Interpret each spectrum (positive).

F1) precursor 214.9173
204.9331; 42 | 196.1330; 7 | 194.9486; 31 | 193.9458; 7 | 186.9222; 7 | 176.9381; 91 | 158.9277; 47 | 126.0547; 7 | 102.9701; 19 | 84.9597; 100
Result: Reads as inorganic or metal-containing ion. (p = 0.80). tR 234 s.

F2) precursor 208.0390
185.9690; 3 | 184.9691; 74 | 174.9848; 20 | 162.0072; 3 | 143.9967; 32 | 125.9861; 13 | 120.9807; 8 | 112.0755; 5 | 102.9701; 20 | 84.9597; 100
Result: Reads as inorganic or metal-containing ion. (p = 0.80). tR 235 s.

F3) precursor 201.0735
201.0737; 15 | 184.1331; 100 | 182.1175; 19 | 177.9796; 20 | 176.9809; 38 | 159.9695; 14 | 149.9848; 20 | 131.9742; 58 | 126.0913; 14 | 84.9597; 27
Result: No formula scored well. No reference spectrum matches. tR 236 s.

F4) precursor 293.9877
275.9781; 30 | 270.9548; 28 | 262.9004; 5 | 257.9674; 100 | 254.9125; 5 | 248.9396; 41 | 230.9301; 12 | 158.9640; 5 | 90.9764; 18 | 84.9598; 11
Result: Reads as inorganic or metal-containing ion. (p = 0.80). tR 237 s.

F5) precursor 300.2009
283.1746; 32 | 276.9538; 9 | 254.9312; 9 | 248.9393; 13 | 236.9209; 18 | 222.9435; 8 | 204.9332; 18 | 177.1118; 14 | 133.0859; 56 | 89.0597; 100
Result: [M+NH4]+ of C12H26O7, probably Hexaethylene glycol, OCCOCCOCCOCCOCCOCCO. (p = 0.81). tR 237 s.
Peak formulas, by exact mass: 89.0597 C4H9O2+ (*CCOCCO) | 133.0859 C6H13O3+ (*CCOCCOCCO) | 283.1746 C12H27O7+ (NH3 lost)
Candidates for C12H26O7 [M+NH4]+, with the chance of each: Hexaethylene glycol, OCCOCCOCCOCCOCCOCCO: 81% | other: 19%

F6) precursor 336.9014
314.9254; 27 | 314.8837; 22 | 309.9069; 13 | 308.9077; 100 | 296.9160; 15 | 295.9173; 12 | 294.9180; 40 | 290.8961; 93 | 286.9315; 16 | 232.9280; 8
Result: Reads as inorganic or metal-containing ion. (p = 0.80). tR 238 s.

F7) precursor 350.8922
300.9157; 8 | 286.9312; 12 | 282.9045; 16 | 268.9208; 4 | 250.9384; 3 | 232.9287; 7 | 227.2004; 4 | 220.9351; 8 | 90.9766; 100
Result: Reads as inorganic or metal-containing ion. (p = 0.80). tR 239 s.

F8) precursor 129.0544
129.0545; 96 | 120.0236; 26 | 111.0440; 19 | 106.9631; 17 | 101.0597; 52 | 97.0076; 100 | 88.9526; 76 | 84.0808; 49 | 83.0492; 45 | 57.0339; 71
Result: Mass differences fit H2O to 111.0440, CO to 101.0597, CH2O2 to 83.0492. Fragments with one fitting formula: 111.0440 C6H7O2+, 101.0597 C5H9O2+, 83.0492 C5H7O+, 57.0339 C3H5O+. No formula scored well. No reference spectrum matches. tR 240 s.

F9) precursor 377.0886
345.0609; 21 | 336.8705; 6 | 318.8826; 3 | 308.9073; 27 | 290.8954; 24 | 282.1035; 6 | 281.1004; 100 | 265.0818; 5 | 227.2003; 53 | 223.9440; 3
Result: C14H18N4NaO5S+; most likely C14H18N4O5S as [M+Na]+. No structure assigned. Another ion of the same compound would help confirm this. (p = 0.90). tR 240 s.
Peak formulas, by exact mass: 265.0818 C12H13N2O5+ (C2H5N2NaS lost) | 281.1004 C13H14N4NaO2+ (CH4O3S lost) | 345.0609 C13H14N4NaO4S+ (CH4O lost)

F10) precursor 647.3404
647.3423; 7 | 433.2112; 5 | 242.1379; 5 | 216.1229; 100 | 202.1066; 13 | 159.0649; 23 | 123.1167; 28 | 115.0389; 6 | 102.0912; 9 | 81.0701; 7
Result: C34H48N4NaO7+; most likely C34H48N4O7 as [M+Na]+. No structure assigned. Another ion of the same compound would help confirm this. (p = 0.82). tR 240 s.
Peak formulas, by exact mass: 81.0701 C6H9+ | 102.0912 C5H12NO+ | 115.0389 C5H7O3+ | 123.1167 C9H15+ | 202.1066 C9H16NO4+ | 216.1229 C10H18NO4+ | 242.1379 C12H20NO4+ | 647.3423 C34H48N4NaO7+ precursor

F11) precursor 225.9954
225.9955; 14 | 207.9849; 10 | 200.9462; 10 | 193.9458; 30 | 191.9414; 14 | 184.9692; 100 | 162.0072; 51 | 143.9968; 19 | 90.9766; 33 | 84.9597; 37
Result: Reads as inorganic or metal-containing ion. (p = 0.80). tR 242 s.

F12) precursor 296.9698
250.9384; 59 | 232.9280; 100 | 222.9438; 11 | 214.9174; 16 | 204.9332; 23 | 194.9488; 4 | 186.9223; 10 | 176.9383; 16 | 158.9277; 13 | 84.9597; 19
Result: Reads as inorganic or metal-containing ion. (p = 0.80). tR 242 s.

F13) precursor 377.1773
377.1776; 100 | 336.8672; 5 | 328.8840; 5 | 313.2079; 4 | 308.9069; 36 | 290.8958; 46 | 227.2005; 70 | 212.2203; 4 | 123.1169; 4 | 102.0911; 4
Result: Tentative composition C15H30NaO9+. Another ion of the same compound would help confirm this. tR 244 s.

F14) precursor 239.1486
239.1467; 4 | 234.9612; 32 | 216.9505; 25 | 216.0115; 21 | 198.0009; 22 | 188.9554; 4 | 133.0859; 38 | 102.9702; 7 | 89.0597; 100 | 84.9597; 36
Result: [M+H]+ of C10H22O6, probably pentaethylene glycol, OCCOCCOCCOCCOCCO. (p = 0.87). tR 245 s.
Peak formulas, by exact mass: 89.0597 C4H9O2+ (*CCOCCO) | 133.0859 C6H13O3+ (*CCOCCOCCO) | 239.1467 C10H23O6+ precursor
Candidates for C10H22O6 [M+H]+, with the chance of each: pentaethylene glycol, OCCOCCOCCOCCOCCO: 87% | other: 13%

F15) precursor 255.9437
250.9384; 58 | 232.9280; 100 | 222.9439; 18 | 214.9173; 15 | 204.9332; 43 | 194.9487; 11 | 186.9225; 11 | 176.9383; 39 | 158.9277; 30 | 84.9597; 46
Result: Reads as inorganic or metal-containing ion. (p = 0.80). tR 245 s.

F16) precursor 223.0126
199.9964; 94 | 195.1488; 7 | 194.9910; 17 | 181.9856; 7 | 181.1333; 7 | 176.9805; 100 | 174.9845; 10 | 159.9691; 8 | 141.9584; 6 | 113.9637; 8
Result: Reads as inorganic or metal-containing ion. (p = 0.80). tR 245 s.

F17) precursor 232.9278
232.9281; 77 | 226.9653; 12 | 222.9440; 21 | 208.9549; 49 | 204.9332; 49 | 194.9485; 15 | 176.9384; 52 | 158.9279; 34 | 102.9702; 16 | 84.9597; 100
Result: Reads as inorganic or metal-containing ion. (p = 0.80). tR 246 s.

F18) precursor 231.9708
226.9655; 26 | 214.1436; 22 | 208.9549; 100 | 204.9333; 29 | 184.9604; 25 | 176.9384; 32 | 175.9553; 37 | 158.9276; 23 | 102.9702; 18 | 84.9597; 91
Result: Reads as inorganic or metal-containing ion. (p = 0.80). tR 248 s.

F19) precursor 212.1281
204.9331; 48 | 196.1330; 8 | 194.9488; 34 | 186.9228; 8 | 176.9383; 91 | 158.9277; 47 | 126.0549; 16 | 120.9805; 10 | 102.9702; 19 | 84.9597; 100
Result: Tentative composition C11H18NO3+. This scan alone may not settle the call. Some main peaks are unassigned, so the spectrum may be mixed. tR 249 s.

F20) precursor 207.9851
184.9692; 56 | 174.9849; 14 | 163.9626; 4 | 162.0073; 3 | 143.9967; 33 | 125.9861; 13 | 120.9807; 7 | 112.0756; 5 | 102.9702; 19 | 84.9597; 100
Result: Reads as inorganic or metal-containing ion. (p = 0.80). tR 249 s.

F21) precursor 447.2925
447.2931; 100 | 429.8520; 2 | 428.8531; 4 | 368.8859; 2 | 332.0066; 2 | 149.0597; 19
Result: Tentative composition C26H40NO5+. The selected precursor is its M+1 isotope peak. (p = 0.73). tR 249 s.

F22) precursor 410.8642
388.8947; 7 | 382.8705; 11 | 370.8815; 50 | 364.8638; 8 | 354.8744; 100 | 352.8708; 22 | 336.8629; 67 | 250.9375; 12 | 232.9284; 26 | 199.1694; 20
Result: Reads as inorganic or metal-containing ion. (p = 0.80). tR 250 s.

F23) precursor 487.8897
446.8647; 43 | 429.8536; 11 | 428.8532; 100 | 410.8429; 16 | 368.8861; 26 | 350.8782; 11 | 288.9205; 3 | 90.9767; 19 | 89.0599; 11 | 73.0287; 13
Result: Reads as inorganic or metal-containing ion. (p = 0.80). tR 251 s.

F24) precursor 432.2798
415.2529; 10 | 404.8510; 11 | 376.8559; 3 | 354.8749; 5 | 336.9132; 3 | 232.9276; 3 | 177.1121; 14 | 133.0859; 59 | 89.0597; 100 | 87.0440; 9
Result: [M+NH4]+ of C18H38O10, probably Nonaethylene glycol, OCCOCCOCCOCCOCCOCCOCCOCCOCCO. (p = 0.87). tR 251 s.
Peak formulas, by exact mass: 87.0440 C4H7O2+ | 89.0597 C4H9O2+ (*CCOCCO) | 133.0859 C6H13O3+ (*CCOCCOCCO) | 177.1121 C8H17O4+ (*CCOCCOCCOCCO) | 415.2529 C18H39O10+ (NH3 lost)
Candidates for C18H38O10 [M+NH4]+, with the chance of each: Nonaethylene glycol, OCCOCCOCCOCCOCCOCCOCCOCCOCCO: 87% | other: 13%

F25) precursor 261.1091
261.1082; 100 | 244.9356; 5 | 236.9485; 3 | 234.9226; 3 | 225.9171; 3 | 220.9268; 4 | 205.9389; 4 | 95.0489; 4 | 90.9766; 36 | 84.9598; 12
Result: Reads as inorganic or metal-containing ion. (p = 0.80). tR 253 s.

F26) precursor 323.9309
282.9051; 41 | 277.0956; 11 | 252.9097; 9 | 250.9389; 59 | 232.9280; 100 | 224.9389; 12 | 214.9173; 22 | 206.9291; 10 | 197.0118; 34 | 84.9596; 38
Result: Reads as inorganic or metal-containing ion. (p = 0.80). tR 253 s.

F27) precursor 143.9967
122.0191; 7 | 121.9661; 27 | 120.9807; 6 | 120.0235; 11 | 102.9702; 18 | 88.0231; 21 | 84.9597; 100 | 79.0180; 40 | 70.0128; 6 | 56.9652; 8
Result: Reads as inorganic or metal-containing ion. This scan alone may not settle the call. (p = 0.78). tR 254 s.

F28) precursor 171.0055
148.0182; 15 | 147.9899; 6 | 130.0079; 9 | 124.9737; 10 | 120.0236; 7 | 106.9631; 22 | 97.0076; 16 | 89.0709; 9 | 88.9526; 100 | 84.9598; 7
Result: No formula scored well. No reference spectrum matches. tR 254 s.

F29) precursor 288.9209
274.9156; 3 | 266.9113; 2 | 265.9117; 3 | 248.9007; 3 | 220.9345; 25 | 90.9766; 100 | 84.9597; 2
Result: Reads as inorganic or metal-containing ion. (p = 0.80). tR 256 s.

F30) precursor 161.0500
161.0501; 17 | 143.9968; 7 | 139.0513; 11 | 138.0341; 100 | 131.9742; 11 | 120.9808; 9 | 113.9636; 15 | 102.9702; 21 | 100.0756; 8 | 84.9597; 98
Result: Fragments with one fitting formula: 100.0756 C5H10NO+. No formula scored well. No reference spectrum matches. tR 256 s.

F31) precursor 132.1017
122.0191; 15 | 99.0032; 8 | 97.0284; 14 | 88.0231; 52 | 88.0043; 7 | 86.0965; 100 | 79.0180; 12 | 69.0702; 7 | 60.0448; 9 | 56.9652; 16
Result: Tentatively Leucine, CC(C)CC(N)C(=O)O or a related isomer (C6H13NO2, [M+H]+). Some main peaks are unassigned, so the spectrum may be mixed. tR 256 s.

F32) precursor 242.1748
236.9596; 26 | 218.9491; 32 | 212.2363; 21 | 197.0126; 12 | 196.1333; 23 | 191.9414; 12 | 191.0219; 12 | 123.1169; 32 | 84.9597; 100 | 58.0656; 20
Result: The ion is C13H24NO3+. Another ion of the same compound would help confirm this. Some main peaks are unassigned, so the spectrum may be mixed. tR 256 s.

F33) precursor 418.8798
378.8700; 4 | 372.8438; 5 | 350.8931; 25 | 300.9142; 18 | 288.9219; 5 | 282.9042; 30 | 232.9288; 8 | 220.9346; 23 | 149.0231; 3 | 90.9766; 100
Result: Reads as inorganic or metal-containing ion. (p = 0.80). tR 256 s.

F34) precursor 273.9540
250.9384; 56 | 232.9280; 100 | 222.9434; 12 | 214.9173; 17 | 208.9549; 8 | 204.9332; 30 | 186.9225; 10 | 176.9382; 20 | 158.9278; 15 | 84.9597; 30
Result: Reads as inorganic or metal-containing ion. (p = 0.80). tR 257 s.

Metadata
MS platform: Q Exactive
Study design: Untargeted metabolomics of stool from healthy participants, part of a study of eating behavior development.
Method: C18 RP-UHPLC, Q Exactive, positive mode
Run type: blank
Title: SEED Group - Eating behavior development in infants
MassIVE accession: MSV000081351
